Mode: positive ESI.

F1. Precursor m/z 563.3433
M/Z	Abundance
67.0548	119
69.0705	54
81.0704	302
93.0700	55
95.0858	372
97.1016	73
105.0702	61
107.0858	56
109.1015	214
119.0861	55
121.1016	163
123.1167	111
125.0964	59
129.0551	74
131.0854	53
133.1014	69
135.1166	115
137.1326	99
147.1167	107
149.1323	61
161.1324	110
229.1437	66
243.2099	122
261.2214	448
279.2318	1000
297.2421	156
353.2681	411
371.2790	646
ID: Tentative composition C28H51O11+. RT 5.3 min.
Annotated peaks: 371.2790 = C21H39O5+; 297.2421 = C18H33O3+; 279.2318 = C18H31O2+; 261.2214 = C18H29O+; 229.1437 = C12H21O4+; 161.1324 = C12H17+; 149.1323 = C11H17+; 147.1167 = C11H15+; 137.1326 = C10H17+; 135.1166 = C10H15+; 133.1014 = C10H13+; 131.0854 = C10H11+; 129.0551 = C6H9O3+; 125.0964 = C8H13O+; 123.1167 = C9H15+; 121.1016 = C9H13+; 119.0861 = C9H11+; 109.1015 = C8H13+; 107.0858 = C8H11+; 105.0702 = C8H9+; 97.1016 = C7H13+; 95.0858 = C7H11+; 93.0700 = C7H9+; 81.0704 = C6H9+; 69.0705 = C5H9+; 67.0548 = C5H7+

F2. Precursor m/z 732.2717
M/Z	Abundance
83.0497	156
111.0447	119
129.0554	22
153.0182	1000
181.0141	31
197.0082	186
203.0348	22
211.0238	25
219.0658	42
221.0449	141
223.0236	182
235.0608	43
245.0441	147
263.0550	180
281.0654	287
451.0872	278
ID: Tentative composition C32H46NO18+. A better scan would help confirm this. RT 5.2 min.
Annotated peaks: 451.0872 = C20H19O12+; 281.0654 = C13H13O7+; 263.0550 = C13H11O6+; 245.0441 = C13H9O5+; 235.0608 = C12H11O5+; 223.0236 = C10H7O6+; 221.0449 = C11H9O5+; 219.0658 = C12H11O4+; 197.0082 = C8H5O6+; 153.0182 = C7H5O4+; 111.0447 = C6H7O2+; 83.0497 = C5H7O+

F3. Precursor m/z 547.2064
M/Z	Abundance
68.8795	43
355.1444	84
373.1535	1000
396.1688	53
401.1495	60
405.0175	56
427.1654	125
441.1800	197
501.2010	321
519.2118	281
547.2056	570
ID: Precursor loses CO to 519.2118, CH2O2 to 501.2010. No confident formula. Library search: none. RT 5.2 min.

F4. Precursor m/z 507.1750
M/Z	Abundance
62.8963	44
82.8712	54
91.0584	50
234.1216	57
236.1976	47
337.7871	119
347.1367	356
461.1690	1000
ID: Tentative composition C27H27N2O8+. This ion alone may not settle the call. RT 5.1 min.

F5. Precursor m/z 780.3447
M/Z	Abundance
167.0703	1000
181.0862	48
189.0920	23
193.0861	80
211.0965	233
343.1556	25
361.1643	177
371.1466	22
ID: Likely formula C38H50O16 ([M+NH4]+, ion C38H54NO16+). RT 5.3 min.
Annotated peaks: 361.1643 = C20H25O6+; 211.0965 = C11H15O4+; 193.0861 = C11H13O3+; 181.0862 = C10H13O3+; 167.0703 = C9H11O3+

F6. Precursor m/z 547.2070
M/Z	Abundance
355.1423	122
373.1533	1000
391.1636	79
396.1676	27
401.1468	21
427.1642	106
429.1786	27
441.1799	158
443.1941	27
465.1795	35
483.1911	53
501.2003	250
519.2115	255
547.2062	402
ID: Precursor loses CO to 519.2115. Candidate ion formulas, none certain: C28H32N2NaO8+ 0.10. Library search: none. RT 5.2 min.

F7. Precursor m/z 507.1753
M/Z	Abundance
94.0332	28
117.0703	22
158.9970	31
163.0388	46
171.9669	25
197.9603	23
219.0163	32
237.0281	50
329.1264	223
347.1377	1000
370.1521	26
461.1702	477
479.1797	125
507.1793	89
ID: Precursor loses CO to 479.1797, CH2O2 to 461.1702. No confident formula. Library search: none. RT 5.2 min.

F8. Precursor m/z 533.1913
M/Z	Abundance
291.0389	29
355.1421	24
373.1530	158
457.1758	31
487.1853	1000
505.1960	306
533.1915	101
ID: Precursor loses CO to 505.1960, CH2O2 to 487.1853. No confident formula. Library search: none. RT 5.1 min.

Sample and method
Organism: Loropetalum chinense
Acquired on: Orbitrap Fusion
Setting: botanical garden, adult live plants
Material: leaf
Study: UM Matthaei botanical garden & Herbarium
Keywords: Plant peptides
